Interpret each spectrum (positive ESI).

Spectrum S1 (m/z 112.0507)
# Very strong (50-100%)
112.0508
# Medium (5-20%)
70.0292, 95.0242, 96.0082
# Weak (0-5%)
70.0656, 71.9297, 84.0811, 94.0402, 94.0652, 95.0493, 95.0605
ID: [M+H]+ of C4H5N3O, probably Cytosine, N=c1ccnc(O)[nH]1. Likely class: Diazines. Confidence 0.72. RT = 2.2 min.
Assigned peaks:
  70.0292 = C3H4NO+ (CH2N2 lost)
  94.0402 = C4H4N3+ (H2O lost)
  95.0242 = C4H3N2O+ (NH3 lost)
  112.0508 = C4H6N3O+ (precursor)
Candidates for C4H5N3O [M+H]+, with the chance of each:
  0.72 Cytosine, N=c1ccnc(O)[nH]1
  0.04 Isocytosine, Nc1nc(=O)cc[nH]1
  0.24 none of these

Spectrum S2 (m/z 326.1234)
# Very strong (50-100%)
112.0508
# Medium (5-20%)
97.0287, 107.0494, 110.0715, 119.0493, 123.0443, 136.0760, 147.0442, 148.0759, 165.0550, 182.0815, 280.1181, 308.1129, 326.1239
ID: The ion is C15H20NO7+. RT = 2.2 min

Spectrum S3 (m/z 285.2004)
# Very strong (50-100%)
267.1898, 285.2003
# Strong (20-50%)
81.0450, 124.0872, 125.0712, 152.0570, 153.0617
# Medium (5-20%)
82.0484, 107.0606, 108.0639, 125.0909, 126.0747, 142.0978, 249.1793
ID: Best ion formula, uncertain: C14H26N3O3+. The selected precursor is its M+1 isotope peak. RT = 1.3 min

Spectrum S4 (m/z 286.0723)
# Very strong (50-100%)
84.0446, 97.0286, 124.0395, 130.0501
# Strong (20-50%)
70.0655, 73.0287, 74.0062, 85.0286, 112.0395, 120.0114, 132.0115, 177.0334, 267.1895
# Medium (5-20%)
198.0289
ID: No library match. Candidate ion formulas, none certain: C15H12NO5+, score 0.11. Small ions: 130.0501 C5H8NO3+, 124.0395 C6H6NO2+, 112.0395 C5H6NO2+, 97.0286 C5H5O2+, 85.0286 C4H5O2+, 84.0446 C4H6NO+, 73.0287 C3H5O2+, 70.0655 C4H8N+. RT = 1.6 min

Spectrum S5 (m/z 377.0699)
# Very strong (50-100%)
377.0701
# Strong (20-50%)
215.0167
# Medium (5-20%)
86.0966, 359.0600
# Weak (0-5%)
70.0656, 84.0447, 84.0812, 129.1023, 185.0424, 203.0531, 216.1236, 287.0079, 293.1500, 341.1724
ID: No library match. Candidate ion formulas, none certain: C16H19ClN2NaO3S+, score 0.10. Losses from the precursor: H2O to 359.0600, C6H10O5 to 215.0167. Small ions: 129.1023 C6H13N2O+, 86.0966 C5H12N+, 84.0812 C5H10N+, 84.0447 C4H6NO+. RT = 2.9 min

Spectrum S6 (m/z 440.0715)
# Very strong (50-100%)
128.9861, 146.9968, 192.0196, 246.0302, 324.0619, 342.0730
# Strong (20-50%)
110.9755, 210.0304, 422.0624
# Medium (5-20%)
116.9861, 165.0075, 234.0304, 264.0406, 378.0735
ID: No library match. No confident formula. Losses from the precursor: H2O to 422.0624, C6H8O6 to 264.0406. RT = 2.5 min

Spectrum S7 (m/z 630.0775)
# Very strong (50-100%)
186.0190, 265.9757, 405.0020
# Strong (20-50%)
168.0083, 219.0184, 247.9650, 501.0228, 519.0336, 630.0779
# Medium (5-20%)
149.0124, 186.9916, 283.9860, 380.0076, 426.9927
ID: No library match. No confident formula. RT = 2.1 min

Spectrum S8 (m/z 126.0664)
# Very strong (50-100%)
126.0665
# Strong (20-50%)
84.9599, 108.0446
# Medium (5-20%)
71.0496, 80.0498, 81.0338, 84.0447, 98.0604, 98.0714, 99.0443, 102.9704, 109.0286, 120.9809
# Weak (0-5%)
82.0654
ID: Ion C5H8N3O+, likely [M+H]+ of C5H7N3O; structure open. RT = 1.9 min

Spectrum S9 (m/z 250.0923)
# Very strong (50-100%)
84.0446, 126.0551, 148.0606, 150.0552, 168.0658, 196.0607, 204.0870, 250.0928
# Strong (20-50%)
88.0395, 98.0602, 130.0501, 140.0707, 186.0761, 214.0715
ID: Ion C9H16NO7+, likely [M+H]+ of C9H15NO7; structure open. Likely class: Carboxylic acids and derivatives. Confidence 0.90. RT = 1.5 min.
Assigned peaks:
  84.0446 = C4H6NO+
  88.0395 = C3H6NO2+
  98.0602 = C5H8NO+
  126.0551 = C6H8NO2+
  130.0501 = C5H8NO3+
  140.0707 = C7H10NO2+
  148.0606 = C5H10NO4+
  150.0552 = C8H8NO2+
  168.0658 = C8H10NO3+ (CH6O4 lost)
  186.0761 = C8H12NO4+ (CH2O2 + H2O lost)
  196.0607 = C9H10NO4+ (3 H2O lost)
  204.0870 = C8H14NO5+ (CH2O2 lost)
  214.0715 = C9H12NO5+ (2 H2O lost)
  250.0928 = C9H16NO7+ (precursor)
Candidates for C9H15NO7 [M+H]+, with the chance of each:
  0.15 O=C(O)CCC(NCCC(O)C(=O)O)C(=O)O (in silico)
  0.03 CC(N=CC1(O)OCC(O)C(O)C1O)C(=O)O
  0.03 O=C(O)CCC(NCC(O)CC(=O)O)C(=O)O (in silico)
  0.79 none of these

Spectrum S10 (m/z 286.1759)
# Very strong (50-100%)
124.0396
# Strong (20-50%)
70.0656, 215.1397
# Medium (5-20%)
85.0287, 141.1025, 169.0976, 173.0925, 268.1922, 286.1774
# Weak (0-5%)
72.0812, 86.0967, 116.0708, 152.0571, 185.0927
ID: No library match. No confident formula. Small ions: 173.0925 C7H13N2O3+, 169.0976 C8H13N2O2+, 141.1025 C7H13N2O+, 124.0396 C6H6NO2+, 85.0287 C4H5O2+, 70.0656 C4H8N+. RT = 1.3 min

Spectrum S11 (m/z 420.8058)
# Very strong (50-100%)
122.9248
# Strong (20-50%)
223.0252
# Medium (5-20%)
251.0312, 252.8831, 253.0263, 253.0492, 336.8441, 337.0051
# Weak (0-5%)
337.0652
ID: Reads as inorganic or metal-containing ion. Confidence 0.80. RT = 1.0 min

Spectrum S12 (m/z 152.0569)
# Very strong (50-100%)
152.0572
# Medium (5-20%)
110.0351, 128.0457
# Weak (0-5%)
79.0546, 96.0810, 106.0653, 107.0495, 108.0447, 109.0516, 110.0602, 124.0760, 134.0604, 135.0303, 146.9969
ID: The ion is C5H6N5O+. RT = 2.2 min

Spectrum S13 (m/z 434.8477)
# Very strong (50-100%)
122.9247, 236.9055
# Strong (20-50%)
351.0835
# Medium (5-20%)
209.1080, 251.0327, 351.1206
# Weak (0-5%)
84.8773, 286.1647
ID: Reads as inorganic or metal-containing ion. A better scan would help confirm this. Confidence 0.78. RT = 1.0 min

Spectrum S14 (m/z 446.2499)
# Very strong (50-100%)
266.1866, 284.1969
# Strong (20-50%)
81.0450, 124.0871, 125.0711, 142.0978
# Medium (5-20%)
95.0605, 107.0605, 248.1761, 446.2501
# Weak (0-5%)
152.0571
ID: Ion C20H36N3O8+, likely [M+H]+ of C20H35N3O8; structure open. Confidence 0.78. RT = 1.2 min.
Assigned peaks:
  81.0450 = C4H5N2+
  95.0605 = C5H7N2+
  107.0605 = C6H7N2+
  124.0871 = C6H10N3+
  125.0711 = C6H9N2O+
  142.0978 = C6H12N3O+
  248.1761 = C14H22N3O+
  266.1866 = C14H24N3O2+
  284.1969 = C14H26N3O3+
  446.2501 = C20H36N3O8+ (precursor)

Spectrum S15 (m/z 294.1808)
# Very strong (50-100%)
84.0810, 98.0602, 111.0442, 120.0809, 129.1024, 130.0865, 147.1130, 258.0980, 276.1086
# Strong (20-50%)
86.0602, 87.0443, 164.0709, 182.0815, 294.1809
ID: The ion is C15H24N3O3+. Likely class: Carboxylic acids and derivatives. Confidence 0.96. RT = 1.7 min.
Assigned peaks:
  84.0810 = C5H10N+
  86.0602 = C4H8NO+
  87.0443 = C4H7O2+
  98.0602 = C5H8NO+
  111.0442 = C6H7O2+
  120.0809 = C8H10N+
  129.1024 = C6H13N2O+
  130.0865 = C6H12NO2+
  147.1130 = C6H15N2O2+
  164.0709 = C9H10NO2+
  182.0815 = C9H12NO3+
  294.1809 = C15H24N3O3+ (precursor)

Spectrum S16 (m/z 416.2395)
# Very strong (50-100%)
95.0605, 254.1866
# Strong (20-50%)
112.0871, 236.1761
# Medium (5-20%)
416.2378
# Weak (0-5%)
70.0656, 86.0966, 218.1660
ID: Ion C19H34N3O7+, likely [M+H]+ of C19H33N3O7; structure open. Confidence 0.80. RT = 1.8 min.
Assigned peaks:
  95.0605 = C5H7N2+
  112.0871 = C5H10N3+
  236.1761 = C13H22N3O+
  254.1866 = C13H24N3O2+
  416.2378 = C19H34N3O7+ (precursor)

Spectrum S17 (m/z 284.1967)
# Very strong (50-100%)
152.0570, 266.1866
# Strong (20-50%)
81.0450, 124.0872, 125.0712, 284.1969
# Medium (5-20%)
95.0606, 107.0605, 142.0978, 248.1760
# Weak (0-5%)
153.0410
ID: Ion C14H26N3O3+, likely [M+H]+ of C14H25N3O3; structure open. A better scan would help confirm this. Confidence 0.84. RT = 1.2 min.
Assigned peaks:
  81.0450 = C4H5N2+
  95.0606 = C5H7N2+
  107.0605 = C6H7N2+
  124.0872 = C6H10N3+
  125.0712 = C6H9N2O+
  142.0978 = C6H12N3O+
  248.1760 = C14H22N3O+ (2 H2O lost)
  266.1866 = C14H24N3O2+ (H2O lost)
  284.1969 = C14H26N3O3+ (precursor)

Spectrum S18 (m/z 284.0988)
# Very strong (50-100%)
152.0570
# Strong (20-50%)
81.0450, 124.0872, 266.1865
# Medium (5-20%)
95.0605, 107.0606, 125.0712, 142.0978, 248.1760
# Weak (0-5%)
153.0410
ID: [M+H]+ of C10H13N5O5; a weak lead is Guanosine, Nc1nc2c(ncn2C2OC(CO)C(O)C2O)c(=O)[nH]1 or something close to it. Confidence 0.62. RT = 1.2 min.
Assigned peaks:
  81.0450 = C4H5N2+
  95.0605 = C5H7N2+
  107.0606 = C6H7N2+
  124.0872 = C6H10N3+
  125.0712 = C6H9N2O+
  142.0978 = C6H12N3O+
  152.0570 = C5H6N5O+
  153.0410 = C5H5N4O2+
Candidates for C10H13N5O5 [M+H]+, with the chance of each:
  0.21 Guanosine, Nc1nc2c(ncn2C2OC(CO)C(O)C2O)c(=O)[nH]1
  0.03 Nc1nc2c(ncn2C2(O)COC(CO)C2O)c(=O)[nH]1
  0.76 none of these

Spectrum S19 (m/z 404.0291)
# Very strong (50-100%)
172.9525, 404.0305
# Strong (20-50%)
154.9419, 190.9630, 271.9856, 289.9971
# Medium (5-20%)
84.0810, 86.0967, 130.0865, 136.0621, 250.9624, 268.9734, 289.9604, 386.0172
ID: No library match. No confident formula. Small ions: 136.0621 C5H6N5+, 130.0865 C6H12NO2+, 86.0967 C5H12N+, 84.0810 C5H10N+. RT = 3.5 min

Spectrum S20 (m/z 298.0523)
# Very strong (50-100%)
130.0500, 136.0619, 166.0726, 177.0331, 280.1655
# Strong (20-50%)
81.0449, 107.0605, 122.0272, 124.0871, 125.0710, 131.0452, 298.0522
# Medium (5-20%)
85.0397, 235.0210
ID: Best ion formula, uncertain: C8H16N3O5S2+. A better scan would help confirm this. Confidence 0.85. RT = 1.5 min.
Assigned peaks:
  81.0449 = C4H5N2+
  85.0397 = C3H5N2O+
  107.0605 = C6H7N2+
  122.0272 = C3H8NO2S+
  124.0871 = C6H10N3+
  125.0710 = C6H9N2O+
  130.0500 = C5H8NO3+
  131.0452 = C4H7N2O3+
  166.0726 = C6H16NS2+
  177.0331 = C5H9N2O3S+
  235.0210 = C7H11N2O3S2+ (CH5NO2 lost)
  298.0522 = C8H16N3O5S2+ (precursor)

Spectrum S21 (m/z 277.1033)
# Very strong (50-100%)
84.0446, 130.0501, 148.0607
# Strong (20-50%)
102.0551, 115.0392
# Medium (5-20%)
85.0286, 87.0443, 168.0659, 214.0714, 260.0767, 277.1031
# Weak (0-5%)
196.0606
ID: [M+H]+ of C10H16N2O7, probably .gamma.-Glutamyl-L-glutamic Acid, NC(CCC(=O)NC(CCC(=O)O)C(=O)O)C(=O)O. Likely class: Carboxylic acids and derivatives. Confidence 0.83. RT = 1.8 min.
Assigned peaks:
  84.0446 = C4H6NO+
  85.0286 = C4H5O2+
  87.0443 = C4H7O2+
  102.0551 = C4H8NO2+
  115.0392 = C5H7O3+
  130.0501 = C5H8NO3+
  148.0607 = C5H10NO4+
  168.0659 = C8H10NO3+
  214.0714 = C9H12NO5+ (CH5NO2 lost)
  260.0767 = C10H14NO7+ (NH3 lost)
  277.1031 = C10H17N2O7+ (precursor)
Candidates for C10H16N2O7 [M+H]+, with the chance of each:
  0.83 .gamma.-Glutamyl-L-glutamic Acid, NC(CCC(=O)NC(CCC(=O)O)C(=O)O)C(=O)O
  0.05 Glu-glu, NC(CCC(=O)O)C(=O)NC(CCC(=O)O)C(=O)O
  0.12 none of these

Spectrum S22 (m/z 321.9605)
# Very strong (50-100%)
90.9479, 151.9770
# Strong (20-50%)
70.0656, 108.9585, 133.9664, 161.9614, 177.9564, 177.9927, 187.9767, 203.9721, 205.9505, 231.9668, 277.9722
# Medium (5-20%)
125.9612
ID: Reads as inorganic or metal-containing ion. Confidence 0.80. RT = 2.4 min

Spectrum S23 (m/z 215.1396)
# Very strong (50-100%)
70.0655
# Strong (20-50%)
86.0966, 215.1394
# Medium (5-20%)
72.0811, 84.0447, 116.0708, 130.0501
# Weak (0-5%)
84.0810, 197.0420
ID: [M+H]+ of C10H18N2O3; probably H-Pro-Val-OH, CC(C)C(NC(=O)C1CCCN1)C(=O)O or a near isomer. Likely class: Carboxylic acids and derivatives. Confidence 0.76. RT = 1.7 min.
Assigned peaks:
  70.0655 = C4H8N+
  72.0811 = C4H10N+
  84.0447 = C4H6NO+
  84.0810 = C5H10N+
  86.0966 = C5H12N+
  116.0708 = C5H10NO2+ (C5H9NO lost)
  130.0501 = C5H8NO3+ (C5H11N lost)
  215.1394 = C10H19N2O3+ (precursor)
Candidates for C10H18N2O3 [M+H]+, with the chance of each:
  0.76 H-Pro-Val-OH, CC(C)C(NC(=O)C1CCCN1)C(=O)O
  0.24 none of these

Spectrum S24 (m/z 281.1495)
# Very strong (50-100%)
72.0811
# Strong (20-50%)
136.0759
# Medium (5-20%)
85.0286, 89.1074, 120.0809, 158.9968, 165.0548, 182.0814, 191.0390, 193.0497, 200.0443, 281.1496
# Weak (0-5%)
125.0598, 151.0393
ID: [M+H]+ of C14H20N2O4; probably Val-Tyr, CC(C)C(N)C(=O)NC(Cc1ccc(O)cc1)C(=O)O or a near isomer. Likely class: Carboxylic acids and derivatives. Confidence 0.81. RT = 1.3 min.
Assigned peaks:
  72.0811 = C4H10N+
  85.0286 = C4H5O2+
  89.1074 = C4H13N2+
  120.0809 = C8H10N+
  125.0598 = C7H9O2+
  136.0759 = C8H10NO+
  165.0548 = C9H9O3+
  182.0814 = C9H12NO3+ (C5H9NO lost)
  193.0497 = C10H9O4+ (C4H12N2 lost)
  281.1496 = C14H21N2O4+ (precursor)
Candidates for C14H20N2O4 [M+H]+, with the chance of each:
  0.81 Val-Tyr, CC(C)C(N)C(=O)NC(Cc1ccc(O)cc1)C(=O)O
  0.19 none of these

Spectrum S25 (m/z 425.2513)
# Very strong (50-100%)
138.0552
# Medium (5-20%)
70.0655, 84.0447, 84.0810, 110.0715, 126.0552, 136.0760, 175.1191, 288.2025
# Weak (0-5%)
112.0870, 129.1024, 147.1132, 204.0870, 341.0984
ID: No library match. No confident formula. Small ions: 138.0552 C7H8NO2+, 136.0760 C8H10NO+, 126.0552 C6H8NO2+, 110.0715 C5H8N3+, 84.0810 C5H10N+, 84.0447 C4H6NO+, 70.0655 C4H8N+. RT = 1.2 min

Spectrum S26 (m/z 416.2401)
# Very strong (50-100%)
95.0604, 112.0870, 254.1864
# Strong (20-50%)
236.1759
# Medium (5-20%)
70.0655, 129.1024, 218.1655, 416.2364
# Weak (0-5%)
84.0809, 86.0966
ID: Ion C19H34N3O7+, likely [M+H]+ of C19H33N3O7; structure open. Confidence 0.79. RT = 3.5 min.
Assigned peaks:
  70.0655 = C4H8N+
  86.0966 = C5H12N+
  95.0604 = C5H7N2+
  112.0870 = C5H10N3+
  129.1024 = C6H13N2O+
  218.1655 = C13H20N3+
  236.1759 = C13H22N3O+
  254.1864 = C13H24N3O2+
  416.2364 = C19H34N3O7+ (precursor)

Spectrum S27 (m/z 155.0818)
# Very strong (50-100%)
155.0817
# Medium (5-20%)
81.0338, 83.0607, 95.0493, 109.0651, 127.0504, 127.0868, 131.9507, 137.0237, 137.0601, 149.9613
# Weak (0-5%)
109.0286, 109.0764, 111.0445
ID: Ion C7H11N2O2+, likely [M+H]+ of C7H10N2O2; structure open. Confidence 0.81. RT = 2.2 min.
Assigned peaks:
  81.0338 = C5H5O+ (C2H6N2O lost)
  83.0607 = C4H7N2+ (C3H4O2 lost)
  95.0493 = C6H7O+ (CH4N2O lost)
  109.0286 = C6H5O2+ (CH6N2 lost)
  109.0764 = C6H9N2+ (CH2O2 lost)
  111.0445 = C6H7O2+ (CH4N2 lost)
  127.0504 = C5H7N2O2+ (C2H4 lost)
  127.0868 = C6H11N2O+ (CO lost)
  155.0817 = C7H11N2O2+ (precursor)

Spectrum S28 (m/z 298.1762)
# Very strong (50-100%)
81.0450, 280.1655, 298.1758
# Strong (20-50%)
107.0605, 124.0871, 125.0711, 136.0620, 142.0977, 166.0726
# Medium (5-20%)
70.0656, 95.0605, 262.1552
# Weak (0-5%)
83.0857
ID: Ion C14H24N3O4+, likely [M+H]+ of C14H23N3O4; structure open. Confidence 0.84. RT = 1.3 min.
Assigned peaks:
  70.0656 = C4H8N+
  81.0450 = C4H5N2+
  95.0605 = C5H7N2+
  107.0605 = C6H7N2+
  124.0871 = C6H10N3+
  125.0711 = C6H9N2O+
  142.0977 = C6H12N3O+
  262.1552 = C14H20N3O2+ (2 H2O lost)
  280.1655 = C14H22N3O3+ (H2O lost)
  298.1758 = C14H24N3O4+ (precursor)
Candidates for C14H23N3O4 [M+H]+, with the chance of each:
  0.17 O=C(O)CCCCCCC(=O)NC(CO)Cc1cnc[nH]1 (in silico)
  0.83 none of these

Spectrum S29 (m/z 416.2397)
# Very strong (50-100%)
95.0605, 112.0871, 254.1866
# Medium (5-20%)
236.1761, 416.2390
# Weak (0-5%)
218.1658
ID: Ion C19H34N3O7+, likely [M+H]+ of C19H33N3O7; structure open. Confidence 0.80. RT = 2.7 min.
Assigned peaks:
  95.0605 = C5H7N2+
  112.0871 = C5H10N3+
  236.1761 = C13H22N3O+
  254.1866 = C13H24N3O2+
  416.2390 = C19H34N3O7+ (precursor)

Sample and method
Organism listed for the study: Solanum lycopersicum
MS platform: Q Exactive
Sample: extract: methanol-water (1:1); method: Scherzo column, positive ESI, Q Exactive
Title: Tomato Endophyte Positive Mode
